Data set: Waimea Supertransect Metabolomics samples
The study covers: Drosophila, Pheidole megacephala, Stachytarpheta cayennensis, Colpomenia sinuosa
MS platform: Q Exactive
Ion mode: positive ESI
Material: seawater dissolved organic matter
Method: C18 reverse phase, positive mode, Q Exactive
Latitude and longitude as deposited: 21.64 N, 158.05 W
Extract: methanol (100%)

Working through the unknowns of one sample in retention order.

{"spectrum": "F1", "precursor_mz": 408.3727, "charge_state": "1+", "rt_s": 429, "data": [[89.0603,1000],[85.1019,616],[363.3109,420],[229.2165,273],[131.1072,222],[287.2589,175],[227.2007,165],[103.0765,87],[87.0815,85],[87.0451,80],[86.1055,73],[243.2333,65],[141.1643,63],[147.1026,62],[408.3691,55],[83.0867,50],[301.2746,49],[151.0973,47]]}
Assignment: Fragments with one fitting formula: 147.1026 C7H15O3+, 141.1643 C10H21+, 131.1072 C7H15O2+, 103.0765 C5H11O2+, 89.0603 C4H9O2+, 87.0815 C5H11O+, 87.0451 C4H7O2+, 85.1019 C6H13+. Possible markers: 89.0603 (polyethylene glycol unit). No confident formula. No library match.

{"spectrum": "F2", "precursor_mz": 373.2381, "charge_state": "1+", "rt_s": 433, "data": [[237.1122,1000,"C13H17O4+"],[373.2378,353,"precursor"],[219.1019,229,"C13H15O3+"],[109.1018,26],[95.0864,25],[121.1014,22],[81.0706,21],[151.1491,21],[177.0549,19],[195.1171,18],[355.2220,18],[183.8968,16]]}
Assignment: Ion C23H33O4+, likely [M+H]+ of C23H32O4; structure open. (p = 0.77)

{"spectrum": "F3", "precursor_mz": 301.2746, "charge_state": "1+", "rt_s": 435, "data": [[85.1019,1000,"C6H13+"],[103.0758,159,"C5H11O2+"],[87.0812,108,"C5H11O+"],[101.0604,76,"C5H9O2+"],[83.0863,47,"C6H11+"],[283.2087,40],[171.1176,38],[99.1177,34],[141.1637,34],[80.0217,31],[123.1167,31],[122.0235,30],[81.0705,29],[95.9313,29]]}
Assignment: Ion C18H37O3+, likely [M+H]+ of C18H36O3; structure open. (p = 0.74)

{"spectrum": "F4", "precursor_mz": 364.3429, "charge_state": "1+", "rt_s": 436, "data": [[85.1018,1000,"C6H13+"],[243.2322,741],[103.0759,324,"C5H11O2+"],[87.0810,317,"C5H11O+"],[89.0603,315],[319.2843,311,"C18H39O4+"],[185.1905,149,"C12H25O+"],[141.1637,134,"C10H21+"],[99.1172,104,"C7H15+"],[83.0860,77,"C6H11+"],[86.1051,76],[198.2413,53],[173.8341,53],[90.0633,52],[352.0711,52],[205.9551,52],[90.9774,49],[98.0798,47]]}
Assignment: Tentative composition C20H46NO4+. (p = 0.82)

{"spectrum": "F5", "precursor_mz": 336.3107, "charge_state": "1+", "rt_s": 440, "data": [[89.0603,1000],[151.0966,632,"C6H15O4+"],[85.1018,516,"C6H13+"],[133.0861,294],[319.2845,221,"C18H39O4+"],[257.2478,51,"C16H33O2+"],[107.0707,47,"C4H11O3+"],[99.1174,41,"C7H15+"],[97.1018,30],[103.0759,25],[199.2058,24],[117.0915,22],[83.0861,21],[111.1173,15],[141.1640,15],[243.2315,13]]}
Assignment: [M+NH4]+ of C18H38O4; probably Triethylene Glycol Monododecyl Ether, CCCCCCCCCCCCOCCOCCOCCO or a near isomer. Likely class: Organooxygen compounds. (p = 0.72).
Structure candidates for C18H38O4 [M+NH4]+, most likely first: Triethylene Glycol Monododecyl Ether, CCCCCCCCCCCCOCCOCCOCCO 0.72; 2-[2-[2-(10-methylundecoxy)ethoxy]ethoxy]ethanol, CC(C)CCCCCCCCCOCCOCCOCCO 0.06; 2-[2-[2-(3-methylundecoxy)ethoxy]ethoxy]ethanol, CCCCCCCCC(C)CCOCCOCCOCCO 0.05; 2-[2-[2-(9-methylundecoxy)ethoxy]ethoxy]ethanol, CCC(C)CCCCCCCCOCCOCCOCCO 0.04; 2-[2-[2-(5-methylundecoxy)ethoxy]ethoxy]ethanol, CCCCCCC(C)CCCCOCCOCCOCCO 0.03; none of these 0.10

{"spectrum": "F6", "precursor_mz": 526.4316, "charge_state": "1+", "rt_s": 441, "data": [[89.0603,1000],[85.1019,457,"C6H13+"],[229.2164,313,"C14H29O2+"],[131.1070,151,"C7H15O2+"],[273.2422,97,"C16H33O3+"],[87.0447,69,"C4H7O2+"],[99.1173,65,"C7H15+"],[177.1121,60],[83.0863,57,"C6H11+"],[141.1638,53,"C10H21+"],[117.0914,50,"C6H13O2+"],[133.0863,44],[287.2578,43,"C17H35O3+"],[185.1905,39],[175.1328,31],[87.0809,31],[509.4057,25],[97.1018,21]]}
Assignment: [M+NH4]+ of C27H56O8; a weak lead is CCCCCCCCCCOCCOCCOCCOCCOCCOCCOCCOC(C)C or something close to it. Likely class: Organooxygen compounds. (p = 0.50)

{"spectrum": "F7", "precursor_mz": 292.2847, "charge_state": "1+", "rt_s": 443, "data": [[107.0708,1000,"C4H11O3+"],[89.0603,910],[85.1018,289,"C6H13+"],[275.2583,201,"C16H35O3+"],[135.0659,19],[99.1176,16],[124.9915,12]]}
Assignment: [M+NH4]+ of C16H34O3; a weak lead is 2-(2-dodecoxyethoxy)ethanol, CCCCCCCCCCCCOCCOCCO or something close to it. Likely class: Organooxygen compounds. (p = 0.54).
Structure candidates for C16H34O3 [M+NH4]+, most likely first: 2-(2-dodecoxyethoxy)ethanol, CCCCCCCCCCCCOCCOCCO 0.54; 2-[2-(10-methylundecoxy)ethoxy]ethanol, CC(C)CCCCCCCCCOCCOCCO 0.04; 2-[2-(9-methylundecoxy)ethoxy]ethanol, CCC(C)CCCCCCCCOCCOCCO 0.03; none of these 0.39

{"spectrum": "F8", "precursor_mz": 482.4055, "charge_state": "1+", "rt_s": 448, "data": [[85.1019,1000,"C6H13+"],[89.0603,826],[273.2426,325],[229.2164,187,"C14H29O2+"],[141.1640,163,"C10H21+"],[185.1902,149,"C12H25O+"],[99.1174,121,"C7H15+"],[117.0914,117,"C6H13O2+"],[131.1069,110,"C7H15O2+"],[87.0447,106,"C4H7O2+"],[83.0862,93,"C6H11+"],[175.1331,84,"C9H19O3+"],[133.0861,81],[87.0811,68,"C5H11O+"],[287.2582,64],[465.3788,52,"C25H53O7+"],[331.2850,42],[103.0760,40,"C5H11O2+"]]}
Assignment: [M+NH4]+ of C25H52O7; a weak lead is CCCCCCCCCCCCCOCCOCCOCCOCCOCCOCCO or something close to it. Likely class: Organooxygen compounds. (p = 0.51)
